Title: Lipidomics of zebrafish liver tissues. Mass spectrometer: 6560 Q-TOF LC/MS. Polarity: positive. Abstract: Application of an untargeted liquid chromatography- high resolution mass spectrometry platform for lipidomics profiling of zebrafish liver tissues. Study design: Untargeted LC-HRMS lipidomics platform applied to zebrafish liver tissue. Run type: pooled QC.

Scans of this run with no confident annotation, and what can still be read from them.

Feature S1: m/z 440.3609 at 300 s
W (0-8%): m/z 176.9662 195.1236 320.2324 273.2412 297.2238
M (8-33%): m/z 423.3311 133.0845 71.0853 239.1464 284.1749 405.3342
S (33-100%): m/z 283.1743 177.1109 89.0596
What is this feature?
[M+NH4]+ of C22H46O7; a weak lead is CCCCCCCCCCOCCOCCOCCOCCOCCOCCO or something close to it.
Candidates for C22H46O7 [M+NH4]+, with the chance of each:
- CCCCCCCCCCOCCOCCOCCOCCOCCOCCO 0.42
- CCCCCCCCC(C)OCCOCCOCCOCCOCCOCCO (in silico) 0.05
- CCCCCC(CCC)COCCOCCOCCOCCOCCOCCO 0.05
- other 0.48
Peaks:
- 423.3311 = C22H47O7+ (loss of NH3)
- 283.1743 = C12H27O7+
- 177.1109 = C8H17O4+
- 89.0596 = C4H9O2+
- 71.0853 = C5H11+

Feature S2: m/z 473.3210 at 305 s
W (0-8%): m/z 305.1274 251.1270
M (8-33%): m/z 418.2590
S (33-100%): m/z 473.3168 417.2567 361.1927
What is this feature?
Best ion formula, uncertain: C29H46O3P+. This scan alone may not settle the call.

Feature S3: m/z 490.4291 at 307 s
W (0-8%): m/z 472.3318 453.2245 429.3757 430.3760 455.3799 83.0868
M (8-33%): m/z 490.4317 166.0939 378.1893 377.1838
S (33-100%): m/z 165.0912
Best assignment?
Tentative formulas, best first: C31H56NO3+, score 0.16. Fragments with one fitting formula: 165.0912 C10H13O2+.

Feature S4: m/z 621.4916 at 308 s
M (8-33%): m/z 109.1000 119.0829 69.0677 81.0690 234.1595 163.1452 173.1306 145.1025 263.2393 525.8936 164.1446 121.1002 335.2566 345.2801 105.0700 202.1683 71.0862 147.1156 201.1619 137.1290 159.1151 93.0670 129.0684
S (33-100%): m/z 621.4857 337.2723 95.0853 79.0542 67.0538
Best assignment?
Fragments with one fitting formula: 105.0700 C8H9+, 95.0853 C7H11+, 79.0542 C6H7+, 67.0538 C5H7+.

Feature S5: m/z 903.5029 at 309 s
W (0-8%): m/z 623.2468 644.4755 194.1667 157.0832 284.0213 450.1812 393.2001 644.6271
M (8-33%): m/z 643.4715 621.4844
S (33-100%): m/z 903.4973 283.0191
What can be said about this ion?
Tentatively the lipid PI 38:7 (C47H77O13P, [M+Na]+).
Peaks:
- 903.4973 = C47H77NaO13P+ (precursor)
- 393.2001 = C16H35NaO7P+
- 283.0191 = C6H13NaO9P+
- 157.0832 = C6H14NaO3+

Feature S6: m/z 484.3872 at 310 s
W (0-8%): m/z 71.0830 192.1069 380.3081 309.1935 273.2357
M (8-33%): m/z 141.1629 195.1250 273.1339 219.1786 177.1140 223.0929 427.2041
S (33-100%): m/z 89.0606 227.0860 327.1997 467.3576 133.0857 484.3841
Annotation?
Composition C24H54NO8+; not identified further.

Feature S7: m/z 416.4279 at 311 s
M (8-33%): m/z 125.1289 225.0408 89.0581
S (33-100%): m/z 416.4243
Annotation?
Best ion formula, uncertain: C29H54N+. This scan alone may not settle the call.

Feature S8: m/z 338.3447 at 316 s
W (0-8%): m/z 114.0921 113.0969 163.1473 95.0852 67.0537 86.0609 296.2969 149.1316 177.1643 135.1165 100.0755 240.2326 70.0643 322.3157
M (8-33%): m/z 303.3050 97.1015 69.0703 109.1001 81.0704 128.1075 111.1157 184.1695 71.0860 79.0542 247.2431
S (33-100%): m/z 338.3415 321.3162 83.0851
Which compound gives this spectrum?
Composition C22H44NO+; not identified further.
Peaks:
- 338.3415 = C22H44NO+ (precursor)
- 303.3050 = C22H39+ (loss of H2O + NH3)
- 240.2326 = C15H30NO+ (loss of C7H14)
- 184.1695 = C11H22NO+
- 177.1643 = C13H21+
- 163.1473 = C12H19+
- 149.1316 = C11H17+
- 135.1165 = C10H15+
- 128.1075 = C7H14NO+
- 111.1157 = C8H15+
- 109.1001 = C8H13+
- 100.0755 = C5H10NO+
- 97.1015 = C7H13+
- 95.0852 = C7H11+
- 83.0851 = C6H11+
- 81.0704 = C6H9+
- 79.0542 = C6H7+
- 71.0860 = C5H11+
- 70.0643 = C4H8N+
- 69.0703 = C5H9+
- 67.0537 = C5H7+

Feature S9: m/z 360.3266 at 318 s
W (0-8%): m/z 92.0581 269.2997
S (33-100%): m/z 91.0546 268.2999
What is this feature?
Tentatively the lipid FA 22:1 amide (C22H43NO, [M+Na]+). Another ion of the same compound would help confirm this.
Peaks:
- 268.2999 = C18H38N+ (loss of C4H5NaO)
- 91.0546 = C7H7+

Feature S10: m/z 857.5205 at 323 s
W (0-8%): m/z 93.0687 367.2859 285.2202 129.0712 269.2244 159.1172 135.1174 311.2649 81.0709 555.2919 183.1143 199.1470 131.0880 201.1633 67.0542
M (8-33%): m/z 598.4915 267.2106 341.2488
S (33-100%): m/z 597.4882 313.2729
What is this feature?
Tentatively the lipid PI 36:5 (C45H77O13P, [M+H]+).
Peaks:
- 597.4882 = C39H65O4+
- 313.2729 = C19H37O3+
- 285.2202 = C20H29O+
- 267.2106 = C20H27+
- 159.1172 = C12H15+
- 135.1174 = C10H15+
- 93.0687 = C7H9+

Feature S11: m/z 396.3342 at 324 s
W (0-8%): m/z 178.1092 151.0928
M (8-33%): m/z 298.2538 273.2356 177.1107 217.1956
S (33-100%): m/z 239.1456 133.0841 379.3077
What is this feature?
Composition C20H46NO6+; not identified further. This scan alone may not settle the call. Much of the strong signal is not assigned to this ion.

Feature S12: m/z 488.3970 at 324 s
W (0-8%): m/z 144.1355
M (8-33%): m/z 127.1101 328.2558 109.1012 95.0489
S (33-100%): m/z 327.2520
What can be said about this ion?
Best ion formula, uncertain: C27H54NO6+.
Peaks:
- 327.2520 = C19H35O4+
- 109.1012 = C8H13+
- 95.0489 = C6H7O+

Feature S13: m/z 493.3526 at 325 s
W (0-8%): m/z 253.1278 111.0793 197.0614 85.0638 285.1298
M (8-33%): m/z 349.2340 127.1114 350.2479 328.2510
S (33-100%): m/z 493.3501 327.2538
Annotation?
Best ion formula, uncertain: C27H50NaO6+.

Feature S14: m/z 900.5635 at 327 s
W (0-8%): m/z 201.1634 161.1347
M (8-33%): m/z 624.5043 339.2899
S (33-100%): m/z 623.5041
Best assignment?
Best ion formula, uncertain: C47H83NO13P+. Class: Glycerophospholipids. Another ion of the same compound would help confirm this.
Peaks:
- 624.5043 = C33H70NO9+
- 339.2899 = C24H37N+•

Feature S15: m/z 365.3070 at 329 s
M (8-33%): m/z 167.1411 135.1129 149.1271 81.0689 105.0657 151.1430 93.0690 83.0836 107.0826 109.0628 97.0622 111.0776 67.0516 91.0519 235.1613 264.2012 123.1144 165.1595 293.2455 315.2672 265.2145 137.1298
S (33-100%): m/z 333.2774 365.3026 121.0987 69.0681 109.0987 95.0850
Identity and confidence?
Composition C23H41O3+; not identified further. This scan alone may not settle the call. Much of the strong signal is not assigned to this ion.

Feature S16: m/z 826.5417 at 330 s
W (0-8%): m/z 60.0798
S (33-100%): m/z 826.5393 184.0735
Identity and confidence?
Best ion formula, uncertain: C48H77NO8P+.
Peaks:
- 826.5393 = C48H77NO8P+ (precursor)
- 184.0735 = C5H15NO4P+

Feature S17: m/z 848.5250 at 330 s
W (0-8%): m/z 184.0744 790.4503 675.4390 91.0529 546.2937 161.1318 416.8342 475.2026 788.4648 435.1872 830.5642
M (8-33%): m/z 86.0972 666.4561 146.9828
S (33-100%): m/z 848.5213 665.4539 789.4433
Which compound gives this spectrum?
Likely the lipid PC 40:10 (C48H76NO8P, [M+Na]+).
Peaks:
- 848.5213 = C48H76NNaO8P+ (precursor)
- 790.4503 = C45H68NaO8P+•
- 789.4433 = C45H67NaO8P+ (loss of C3H9N)
- 546.2937 = C28H46NNaO6P+
- 184.0744 = C12H10NO+
- 161.1318 = C12H17+
- 86.0972 = C5H12N+

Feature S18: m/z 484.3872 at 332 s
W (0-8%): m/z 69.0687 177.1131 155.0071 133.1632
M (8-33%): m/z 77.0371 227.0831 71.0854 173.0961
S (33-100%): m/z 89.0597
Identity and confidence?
C24H54NO8+; most likely C24H50O8 as [M+NH4]+. No structure assigned.
Candidates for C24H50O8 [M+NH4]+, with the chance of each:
- CCCCCCCCCCOCCOCCOCCOCCOCCOCCOCCO 0.39
- other 0.61
Peaks:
- 173.0961 = C12H13O+
- 89.0597 = C4H9O2+
- 71.0854 = C5H11+

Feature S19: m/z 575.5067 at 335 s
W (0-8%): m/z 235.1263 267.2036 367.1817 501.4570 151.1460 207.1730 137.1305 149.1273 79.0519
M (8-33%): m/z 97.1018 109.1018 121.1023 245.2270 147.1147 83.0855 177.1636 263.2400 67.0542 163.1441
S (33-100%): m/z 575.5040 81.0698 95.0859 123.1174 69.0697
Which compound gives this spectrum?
Best ion formula, uncertain: C37H67O4+.
Peaks:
- 575.5040 = C37H67O4+ (precursor)
- 207.1730 = C14H23O+
- 177.1636 = C13H21+
- 123.1174 = C9H15+
- 109.1018 = C8H13+
- 97.1018 = C7H13+
- 95.0859 = C7H11+
- 83.0855 = C6H11+
- 81.0698 = C6H9+
- 69.0697 = C5H9+
- 67.0542 = C5H7+
